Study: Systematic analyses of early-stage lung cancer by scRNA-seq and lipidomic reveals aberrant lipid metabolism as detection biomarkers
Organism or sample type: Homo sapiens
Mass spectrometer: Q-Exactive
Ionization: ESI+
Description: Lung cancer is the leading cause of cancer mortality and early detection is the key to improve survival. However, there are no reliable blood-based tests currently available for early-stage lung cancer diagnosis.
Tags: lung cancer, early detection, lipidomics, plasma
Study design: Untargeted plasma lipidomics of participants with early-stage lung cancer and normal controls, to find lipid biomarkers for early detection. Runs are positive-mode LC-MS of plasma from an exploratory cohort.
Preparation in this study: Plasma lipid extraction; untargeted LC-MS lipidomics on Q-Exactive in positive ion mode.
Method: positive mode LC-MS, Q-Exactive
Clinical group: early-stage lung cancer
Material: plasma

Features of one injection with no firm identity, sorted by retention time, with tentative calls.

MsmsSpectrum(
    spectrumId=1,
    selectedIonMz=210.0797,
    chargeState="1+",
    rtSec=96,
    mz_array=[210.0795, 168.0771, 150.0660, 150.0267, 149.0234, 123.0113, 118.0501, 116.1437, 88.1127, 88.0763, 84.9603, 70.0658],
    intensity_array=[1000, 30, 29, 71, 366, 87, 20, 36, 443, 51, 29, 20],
    assignment=["precursor", "", "", "", "", "C3H7O3S+ (C4H9NO lost)", "C4H8NO3+ (C3H8OS lost)", "", "C5H14N+", "C4H10NO+", "", "C4H8N+"]
)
Tentative composition C7H16NO4S+. The call may need more than this one scan. (p = 0.58).
Chance of each structure for C7H15NO4S [M+H]+: 51% 3[N-Morpholino]propane sulfonic acid, O=S(=O)(O)CCCN1CCOCC1 | 49% none of these

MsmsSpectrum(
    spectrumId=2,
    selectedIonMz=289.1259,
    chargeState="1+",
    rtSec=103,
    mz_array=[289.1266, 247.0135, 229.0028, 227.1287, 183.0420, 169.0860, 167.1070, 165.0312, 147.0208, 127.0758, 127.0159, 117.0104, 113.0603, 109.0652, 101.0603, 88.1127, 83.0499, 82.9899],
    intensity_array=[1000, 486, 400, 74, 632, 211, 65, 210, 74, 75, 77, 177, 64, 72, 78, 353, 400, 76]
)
Small ions: 88.1127 C5H14N+. No formula scored well. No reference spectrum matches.

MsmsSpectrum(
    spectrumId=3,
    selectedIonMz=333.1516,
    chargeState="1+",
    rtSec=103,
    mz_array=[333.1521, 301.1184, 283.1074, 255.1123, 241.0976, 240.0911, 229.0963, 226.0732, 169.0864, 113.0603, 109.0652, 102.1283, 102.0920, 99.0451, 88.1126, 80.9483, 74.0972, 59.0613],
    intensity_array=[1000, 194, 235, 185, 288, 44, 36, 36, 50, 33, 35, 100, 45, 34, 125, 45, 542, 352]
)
Small ions: 102.1283 C6H16N+, 99.0451 C5H7O2+, 88.1126 C5H14N+, 74.0972 C4H12N+, 59.0613 C2H7N2+. No formula scored well. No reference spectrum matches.

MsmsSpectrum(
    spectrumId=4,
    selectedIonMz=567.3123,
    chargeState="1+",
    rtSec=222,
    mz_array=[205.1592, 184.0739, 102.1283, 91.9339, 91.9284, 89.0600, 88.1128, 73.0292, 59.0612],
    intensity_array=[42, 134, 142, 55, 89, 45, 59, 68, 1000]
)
Small ions: 102.1283 C6H16N+, 88.1128 C5H14N+, 73.0292 C3H5O2+, 59.0612 C2H7N2+. No formula scored well. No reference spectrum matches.

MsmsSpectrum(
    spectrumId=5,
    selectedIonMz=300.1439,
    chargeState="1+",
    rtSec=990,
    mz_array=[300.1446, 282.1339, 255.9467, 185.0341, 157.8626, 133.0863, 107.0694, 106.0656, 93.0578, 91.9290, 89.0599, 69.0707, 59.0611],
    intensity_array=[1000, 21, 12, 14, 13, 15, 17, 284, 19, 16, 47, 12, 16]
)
Small ions: 106.0656 C7H8N+, 89.0599 C4H9O2+, 59.0611 C2H7N2+. Possible markers: 89.0599 (polyethylene glycol unit). No formula scored well. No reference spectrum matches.
